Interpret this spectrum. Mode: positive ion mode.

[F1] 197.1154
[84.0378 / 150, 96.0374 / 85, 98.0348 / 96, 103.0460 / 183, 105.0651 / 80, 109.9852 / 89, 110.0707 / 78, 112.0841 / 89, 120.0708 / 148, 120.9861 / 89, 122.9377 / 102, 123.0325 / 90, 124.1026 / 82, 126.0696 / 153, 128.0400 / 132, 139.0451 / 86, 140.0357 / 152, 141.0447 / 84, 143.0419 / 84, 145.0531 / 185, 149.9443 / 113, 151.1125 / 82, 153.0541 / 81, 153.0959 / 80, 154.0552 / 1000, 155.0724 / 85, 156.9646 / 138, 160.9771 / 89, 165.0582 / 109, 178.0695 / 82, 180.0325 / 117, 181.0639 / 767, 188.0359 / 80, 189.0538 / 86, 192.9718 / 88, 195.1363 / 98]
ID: Small ions: 110.0707 C5H8N3+. It comes off at 2.6 min.

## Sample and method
Listed for the study as a whole: Staphylococcus aureus, Staphylococcus haemolyticus, Acinetobacter pittii, Pantoea conspicua
Acquired on: maXis
Extract: 50% methanol
Material: bacterial isolate extract
Method: C18 reversed phase, positive mode, maXis Impact
Project: Metabolome vs Metagenome Project
